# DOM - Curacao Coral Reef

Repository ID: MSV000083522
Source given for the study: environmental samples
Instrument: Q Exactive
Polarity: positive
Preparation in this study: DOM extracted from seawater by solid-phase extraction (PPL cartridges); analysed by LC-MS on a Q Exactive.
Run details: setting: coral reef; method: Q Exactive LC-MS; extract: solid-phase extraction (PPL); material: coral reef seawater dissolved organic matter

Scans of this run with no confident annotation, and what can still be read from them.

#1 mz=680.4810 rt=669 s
strong (>30%): 439.2036 [C26H32O4P+] 495.2664 [C30H40O4P+] 551.3290 [C34H48O4P+] 607.3917 [C38H56O4P+ loss of C4H11N]
medium (5-30%): 327.0781 [C18H16O4P+] 383.1413 [C22H24O4P+] 663.4547 [C42H64O4P+ loss of NH3]
Annotation: Likely Tris(2,4-di-tert-butylphenyl)phosphate, CC(C)(C)c1ccc(OP(=O)(Oc2ccc(C(C)(C)C)cc2C(C)(C)C)Oc2ccc(C(C)(C)C)cc2C(C)(C)C)c(C(C)(C)C)c1 (C42H63O4P, [M+NH4]+). Class: Organic phosphoric acids and derivatives. Estimated probability 0.84.
Candidates for C42H63O4P [M+NH4]+, with the chance of each: Tris(2,4-di-tert-butylphenyl)phosphate, CC(C)(C)c1ccc(OP(=O)(Oc2ccc(C(C)(C)C)cc2C(C)(C)C)Oc2ccc(C(C)(C)C)cc2C(C)(C)C)c(C(C)(C)C)c1: 84%; not listed: 16%

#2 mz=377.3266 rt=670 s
strong (>30%): 89.0599 133.0860
medium (5-30%): 85.1014 [C6H13+] 107.0704 [C4H11O3+] 151.0963 [C6H15O4+] 177.1126 195.1229 [C8H19O5+]
weak (<5%): 83.0858 [C6H11+] 111.1170 [C8H15+] 377.3262 [C21H45O5+ (precursor)]
Annotation: Tentatively 2-[2-[2-(2-tridecoxyethoxy)ethoxy]ethoxy]ethanol, CCCCCCCCCCCCCOCCOCCOCCOCCO or a related isomer (C21H44O5, [M+H]+). Class: Organooxygen compounds. Estimated probability 0.62.
Candidates for C21H44O5 [M+H]+, with the chance of each: 2-[2-[2-(2-tridecoxyethoxy)ethoxy]ethoxy]ethanol, CCCCCCCCCCCCCOCCOCCOCCOCCO: 62%; not listed: 38%

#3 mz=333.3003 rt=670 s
strong (>30%): 89.0598
medium (5-30%): 85.1014 [C6H13+] 97.1013 [C7H13+] 107.0704 [C4H11O3+] 125.0962 [C8H13O+] 133.0859 151.0966 [C6H15O4+] 203.1277 204.1312
Annotation: Tentatively 2-[2-(2-tridecoxyethoxy)ethoxy]ethanol, CCCCCCCCCCCCCOCCOCCOCCO or a related isomer (C19H40O4, [M+H]+). Class: Organooxygen compounds. Estimated probability 0.60.
Candidates for C19H40O4 [M+H]+, with the chance of each: 2-[2-(2-tridecoxyethoxy)ethoxy]ethanol, CCCCCCCCCCCCCOCCOCCOCCO: 60%; 2-[2-[2-(11-methyldodecoxy)ethoxy]ethoxy]ethanol, CC(C)CCCCCCCCCCOCCOCCOCCO: 4%; not listed: 36%

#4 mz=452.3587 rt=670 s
strong (>30%): 117.0547 [C5H9O3+]
medium (5-30%): 85.1014 [C6H13+] 89.0599 [C4H9O2+] 103.0754 [C5H11O2+] 133.0860 [C6H13O3+] 161.0810 [C7H13O4+] 267.1443 [C11H23O7+]
Annotation: Tentatively CCCCCCCCCCCCOCCOCCOCCOCCOCC(=O)OC or a related isomer (C23H46O7, [M+NH4]+). Class: Carboxylic acids and derivatives. Estimated probability 0.60.
Candidates for C23H46O7 [M+NH4]+, with the chance of each: CCCCCCCCCCCCOCCOCCOCCOCCOCC(=O)OC: 60%; not listed: 40%

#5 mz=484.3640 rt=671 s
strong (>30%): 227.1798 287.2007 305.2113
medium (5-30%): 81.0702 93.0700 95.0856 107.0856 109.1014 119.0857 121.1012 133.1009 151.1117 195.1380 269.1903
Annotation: The ion is C27H50NO6+. A better scan would help confirm this. Some main peaks are unassigned, so the spectrum may be mixed.

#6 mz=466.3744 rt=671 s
strong (>30%): 87.0443 [C4H7O2+] 117.0546 [C5H9O3+]
medium (5-30%): 85.1013 [C6H13+] 89.0597 93.0698 [C7H9+] 95.0854 [C7H11+] 107.0855 [C8H11+] 109.1012 [C8H13+] 133.0861 133.1010 [C10H13+] 135.1168 [C10H15+] 151.1116 [C10H15O+] 267.1439 [C11H23O7+] 281.2116
Annotation: Tentatively CCCCCCCCCCCCCOCCOCCOCCOCCOCC(=O)OC or a related isomer (C24H48O7, [M+NH4]+). Estimated probability 0.51.
Candidates for C24H48O7 [M+NH4]+, with the chance of each: CCCCCCCCCCCCCOCCOCCOCCOCCOCC(=O)OC: 29%; not listed: 71%

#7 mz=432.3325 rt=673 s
strong (>30%): 81.0701 [C6H9+] 95.0857 [C7H11+] 109.1012 [C8H13+] 167.0857 [C13H11+] 243.1956 [C14H27O3+] 297.2430 [C18H33O3+]
medium (5-30%): 83.0858 [C6H11+] 93.0701 [C7H9+] 107.0856 [C8H11+] 111.1169 [C8H15+] 133.1012 [C10H13+] 163.1331 [C8H19O3+] 229.1801 [C13H25O3+] 414.3011
Annotation: Likely formula C23H42O6 ([M+NH4]+, ion C23H46NO6+). Estimated probability 0.85.

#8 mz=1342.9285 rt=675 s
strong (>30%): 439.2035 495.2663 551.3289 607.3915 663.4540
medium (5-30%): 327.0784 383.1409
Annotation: The ion is C84H130NO8P2+. This ion alone may not settle the call. Some main peaks are unassigned, so the spectrum may be mixed.

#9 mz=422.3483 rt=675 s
strong (>30%): 87.0443 [C4H7O2+] 89.0599 117.0547 [C5H9O3+] 223.1180 [C9H19O6+]
medium (5-30%): 81.0703 [C6H9+] 83.0858 [C6H11+] 85.1014 [C6H13+] 103.0390 [C4H7O3+] 103.0755 [C5H11O2+] 131.1068 [C7H15O2+] 133.0862 133.1012 [C10H13+] 145.1227 [C8H17O2+] 163.0966 [C7H15O4+]
Annotation: Likely formula C22H44O6 ([M+NH4]+, ion C22H48NO6+). Estimated probability 0.88.
Candidates for C22H44O6 [M+NH4]+, with the chance of each: methyl 2-[2-[2-(2-tridecoxyethoxy)ethoxy]ethoxy]acetate, CCCCCCCCCCCCCOCCOCCOCCOCC(=O)OC: 13%; methyl 3-[2-[2-(2-dodecoxyethoxy)ethoxy]ethoxy]propanoate, CCCCCCCCCCCCOCCOCCOCCOCCC(=O)OC: 5%; not listed: 82%

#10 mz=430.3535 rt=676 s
strong (>30%): 83.0858 [C6H11+] 93.0701 [C7H9+] 103.0755 [C5H11O2+] 119.0857 [C9H11+] 137.0962 [C9H13O+] 155.1067 [C9H15O2+] 167.1069 [C10H15O2+] 223.1694 [C14H23O2+] 243.1956 [C14H27O3+] 251.1645
medium (5-30%): 85.0650 [C5H9O+] 95.0856 [C7H11+] 109.1016 [C8H13+] 161.0957 [C11H13O+]
Annotation: Likely formula C24H44O5 ([M+NH4]+, ion C24H48NO5+). A better scan would help confirm this. Estimated probability 0.83.
Candidates for C24H44O5 [M+NH4]+, with the chance of each: CCCCCCCCCCCCCCCCC1(OC)C=CC(CC(=O)OC)OO1: 14%; not listed: 86%

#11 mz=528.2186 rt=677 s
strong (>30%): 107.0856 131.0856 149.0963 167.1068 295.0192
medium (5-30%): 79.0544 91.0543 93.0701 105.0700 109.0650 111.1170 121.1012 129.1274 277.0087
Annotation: Small ions: 149.0963 C10H13O+, 131.0856 C10H11+, 129.1274 C8H17O+, 121.1012 C9H13+, 111.1170 C8H15+, 109.0650 C7H9O+, 107.0856 C8H11+, 105.0700 C8H9+, 93.0701 C7H9+, 91.0543 C7H7+, 79.0544 C6H7+. Ranked ion formulas (unconfirmed): C25H39NO7PS+ 0.11. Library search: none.

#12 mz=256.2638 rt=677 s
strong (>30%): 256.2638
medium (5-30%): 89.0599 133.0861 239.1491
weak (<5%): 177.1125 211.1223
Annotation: The ion is C16H34NO+. A better scan would help confirm this.

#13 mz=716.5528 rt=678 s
strong (>30%): 89.0599 [C4H9O2+] 133.0860 [C6H13O3+]
medium (5-30%): 83.0857 [C6H11+] 85.1015 [C6H13+] 87.0442 [C4H7O2+] 95.0856 [C7H11+] 109.1010 [C8H13+] 111.1172 [C8H15+] 116.1270 117.0913 [C6H13O2+] 132.1388 145.1011 [C11H13+] 177.1124 [C8H17O4+] 183.9817
Annotation: Likely formula C36H74O12 ([M+NH4]+, ion C36H78NO12+). Class: Organooxygen compounds. Estimated probability 0.73.
Candidates for C36H74O12 [M+NH4]+, with the chance of each: CCCCCCCCCCCCCCOCCOCCOCCOCCOCCOCCOCCOCCOCCOCCOCCO: 46%; not listed: 54%

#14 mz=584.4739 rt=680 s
strong (>30%): 89.0599 [C4H9O2+] 133.0860 [C6H13O3+]
medium (5-30%): 85.1014 [C6H13+] 97.1014 [C7H13+] 117.0911 [C6H13O2+] 177.1123 [C8H17O4+] 285.2791 [C18H37O2+] 371.2284 [C16H35O9+] 567.4470 [C30H63O9+ loss of NH3]
weak (<5%): 87.0442 [C4H7O2+]
Annotation: Tentatively CCCCCCCCCCCCCCOCCOCCOCCOCCOCCOCCOCCOCCO or a related isomer (C30H62O9, [M+NH4]+). Class: Organooxygen compounds. Estimated probability 0.65.
Candidates for C30H62O9 [M+NH4]+, with the chance of each: CCCCCCCCCCCCCCOCCOCCOCCOCCOCCOCCOCCOCCO: 65%; not listed: 35%

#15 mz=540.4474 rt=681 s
strong (>30%): 89.0598 133.0860
medium (5-30%): 85.1014 [C6H13+] 97.1013 [C7H13+] 177.1123 285.2789 [C18H37O2+] 327.2015 [C14H31O8+] 523.4205 [C28H59O8+ loss of NH3]
weak (<5%): 83.0857 [C6H11+] 111.1170 [C8H15+] 117.0911 [C6H13O2+]
Annotation: Tentatively CCCCCCCCCCCCCCOCCOCCOCCOCCOCCOCCOCCO or a related isomer (C28H58O8, [M+NH4]+). Class: Organooxygen compounds. Estimated probability 0.53.
Candidates for C28H58O8 [M+NH4]+, with the chance of each: CCCCCCCCCCCCCCOCCOCCOCCOCCOCCOCCOCCO: 53%; not listed: 47%

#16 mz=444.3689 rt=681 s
strong (>30%): 81.0701 [C6H9+] 95.0856 [C7H11+] 109.1013 [C8H13+] 111.0805 [C7H11O+] 123.1169 [C9H15+] 133.1012 [C10H13+] 147.1168 [C11H15+] 149.1326 [C11H17+] 159.1170 [C12H15+] 163.1330 [C8H19O3+] 173.1325 [C13H17+] 229.1955 [C17H25+] 247.2057 265.2165
Annotation: Tentative composition C25H50NO5+. A better scan would help confirm this. Estimated probability 0.65.

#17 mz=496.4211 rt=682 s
strong (>30%): 89.0599 133.0860
medium (5-30%): 85.1014 [C6H13+] 177.1123 283.1754 [C12H27O7+] 285.2792 479.3944 [C26H55O7+ loss of NH3]
weak (<5%): 97.1013 [C7H13+]
Annotation: Tentatively 3,6,9,12,15,18-Hexaoxadotriacontan-1-ol, CCCCCCCCCCCCCCOCCOCCOCCOCCOCCOCCO or a related isomer (C26H54O7, [M+NH4]+). Class: Organooxygen compounds. Estimated probability 0.59.
Candidates for C26H54O7 [M+NH4]+, with the chance of each: 3,6,9,12,15,18-Hexaoxadotriacontan-1-ol, CCCCCCCCCCCCCCOCCOCCOCCOCCOCCOCCO: 59%; not listed: 41%

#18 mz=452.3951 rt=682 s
strong (>30%): 89.0599 133.0860
medium (5-30%): 85.1014 [C6H13+] 177.1123 239.1492 [C10H23O6+] 435.3683 [C24H51O6+ loss of NH3]
weak (<5%): 97.1013 [C7H13+] 151.0966 [C6H15O4+]
Annotation: [M+NH4]+ of C24H50O6; probably CCCCCCCCCCCCCCOCCOCCOCCOCCOCCO or a near isomer. Class: Organooxygen compounds. Estimated probability 0.73.
Candidates for C24H50O6 [M+NH4]+, with the chance of each: CCCCCCCCCCCCCCOCCOCCOCCOCCOCCO: 73%; not listed: 27%

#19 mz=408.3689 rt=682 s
strong (>30%): 89.0598 133.0860 195.1228 [C8H19O5+] 391.3420 [C22H47O5+ loss of NH3]
medium (5-30%): 85.1014 [C6H13+] 107.0704 [C4H11O3+] 151.0966 [C6H15O4+] 177.1122
Annotation: Tentatively 2-[2-[2-(2-tetradecoxyethoxy)ethoxy]ethoxy]ethanol, CCCCCCCCCCCCCCOCCOCCOCCOCCO or a related isomer (C22H46O5, [M+NH4]+). Class: Organooxygen compounds. Estimated probability 0.69.
Candidates for C22H46O5 [M+NH4]+, with the chance of each: 2-[2-[2-(2-tetradecoxyethoxy)ethoxy]ethoxy]ethanol, CCCCCCCCCCCCCCOCCOCCOCCOCCO: 69%; not listed: 31%

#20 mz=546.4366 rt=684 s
strong (>30%): 93.0700 [C7H9+] 111.1169 [C8H15+] 133.1014 [C10H13+] 151.1119 [C10H15O+] 199.1693 [C12H23O2+]
medium (5-30%): 81.0701 [C6H9+] 89.0597 91.0544 [C7H7+] 95.0857 [C7H11+] 105.0701 [C8H9+] 107.0858 [C8H11+] 109.1013 [C8H13+] 123.1173 [C9H15+] 129.1275 [C8H17O+]
Annotation: Tentative composition C30H60NO7+. Estimated probability 0.64.

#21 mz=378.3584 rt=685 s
strong (>30%): 117.0547 [C5H9O3+]
medium (5-30%): 85.1014 [C6H13+] 87.0441 [C4H7O2+] 89.0598 151.0967 [C6H15O4+] 179.0915 199.1490
weak (<5%): 103.0755 [C5H11O2+] 119.0704 [C5H11O3+]
Annotation: Tentatively 2-[2-(2-pentadecoxyethoxy)ethoxy]ethanol, CCCCCCCCCCCCCCCOCCOCCOCCO or a related isomer (C21H44O4, [M+NH4]+). A better scan would help confirm this. Estimated probability 0.50.
Candidates for C21H44O4 [M+NH4]+, with the chance of each: 2-[2-(2-pentadecoxyethoxy)ethoxy]ethanol, CCCCCCCCCCCCCCCOCCOCCOCCO: 33%; not listed: 67%

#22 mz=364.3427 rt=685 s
strong (>30%): 89.0599 133.0861 151.0967 [C6H15O4+]
medium (5-30%): 85.1015 [C6H13+] 107.0703 [C4H11O3+] 347.3162 [C20H43O4+ loss of NH3]
Annotation: Tentatively 2-[2-(2-tetradecoxyethoxy)ethoxy]ethanol, CCCCCCCCCCCCCCOCCOCCOCCO or a related isomer (C20H42O4, [M+NH4]+). Class: Organooxygen compounds. Estimated probability 0.61.
Candidates for C20H42O4 [M+NH4]+, with the chance of each: 2-[2-(2-tetradecoxyethoxy)ethoxy]ethanol, CCCCCCCCCCCCCCOCCOCCOCCO: 61%; not listed: 39%

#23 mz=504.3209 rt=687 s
strong (>30%): 89.0599 [C4H9O2+] 133.0860 [C6H13O3+] 407.3371 [C22H47O6+ loss of H3NO3S]
medium (5-30%): 85.1014 [C6H13+] 93.0700 [C7H9+] 95.0855 [C7H11+] 111.1169 [C8H15+] 177.1124 [C8H17O4+] 239.1493 [C10H23O6+] 257.2472 [C16H33O2+]
weak (<5%): 151.0969 [C6H15O4+] 151.1120 [C10H15O+]
Annotation: [M+NH4]+ of C22H46O9S; probably C12-alkyl-5-ethoxy-sulfate, CCCCCCCCCCCCOCCOCCOCCOCCOCCOS(=O)(=O)O or a near isomer. Class: Organic sulfuric acids and derivatives. Estimated probability 0.73.
Candidates for C22H46O9S [M+NH4]+, with the chance of each: C12-alkyl-5-ethoxy-sulfate, CCCCCCCCCCCCOCCOCCOCCOCCOCCOS(=O)(=O)O: 73%; not listed: 27%

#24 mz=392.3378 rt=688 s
strong (>30%): 75.0444 [C3H7O2+] 87.0443 [C4H7O2+] 111.1170 [C8H15+] 131.0705 [C6H11O3+] 213.1640 [C16H21+]
medium (5-30%): 85.1014 [C6H13+] 97.1014 [C7H13+] 115.0756 [C6H11O2+] 115.1120 [C7H15O+] 133.0859 141.1274 [C9H17O+] 159.1382 [C9H19O2+] 189.1489 [C10H21O3+] 199.1695 [C12H23O2+]
Annotation: Tentative composition C21H46NO5+. Estimated probability 0.75.

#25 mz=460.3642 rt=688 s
strong (>30%): 153.1275 [C10H17O+] 243.1958 [C14H27O3+]
medium (5-30%): 89.0599 93.0700 [C7H9+] 95.0858 [C7H11+] 111.1168 [C8H15+] 113.0597 [C6H9O2+] 115.0754 [C6H11O2+] 133.1013 [C10H13+] 135.1169 [C10H15+] 151.1120 [C10H15O+] 171.1382 [C10H19O2+] 283.1905 363.3124 [C23H41NO2+•]
Annotation: Likely formula C25H46O6 ([M+NH4]+, ion C25H50NO6+). A better scan would help confirm this. Estimated probability 0.73.

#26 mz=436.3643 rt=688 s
strong (>30%): 111.1169 [C8H15+] 115.1118 [C7H15O+] 131.1067 [C7H15O2+]
medium (5-30%): 89.0598 91.0544 [C7H7+] 99.0805 [C6H11O+] 117.0907 [C6H13O2+] 129.1273 [C8H17O+] 141.1277 [C9H17O+] 149.1175 [C7H17O3+] 173.1535 [C10H21O2+] 191.1645 [C10H23O3+] 199.1694 [C12H23O2+] 203.1642 [C11H23O3+]
Annotation: Likely formula C23H46O6 ([M+NH4]+, ion C23H50NO6+). A better scan would help confirm this. Estimated probability 0.77.

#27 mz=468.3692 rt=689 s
strong (>30%): 289.2165
medium (5-30%): 81.0701 [C6H9+] 89.0599 93.0701 [C7H9+] 95.0857 [C7H11+] 107.0857 [C8H11+] 109.1012 [C8H13+] 119.0858 [C9H11+] 133.1014 [C10H13+] 135.1168 [C10H15+] 151.1117 [C10H15O+] 159.1169 [C12H15+] 271.2055 283.2270 [C17H31O3+]
Annotation: Tentative composition C27H50NO5+. This ion alone may not settle the call. Estimated probability 0.75.

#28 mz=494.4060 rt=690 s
strong (>30%): 85.0650 [C5H9O+] 107.0855 [C8H11+] 111.1170 [C8H15+] 153.0910 [C9H13O2+] 283.2634
medium (5-30%): 81.0702 [C6H9+] 91.0544 [C7H7+] 93.0701 [C7H9+] 95.0857 [C7H11+] 109.1015 [C8H13+] 111.0806 [C7H11O+] 115.0756 [C6H11O2+] 133.1012 [C10H13+] 135.0808 [C9H11O+]
Annotation: Tentative composition C26H56NO7+. This ion alone may not settle the call. Estimated probability 0.55.

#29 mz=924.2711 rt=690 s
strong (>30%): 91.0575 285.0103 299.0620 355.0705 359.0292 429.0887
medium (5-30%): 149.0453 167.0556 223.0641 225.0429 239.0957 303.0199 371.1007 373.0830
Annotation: Likely siloxane background ion. Estimated probability 0.95.
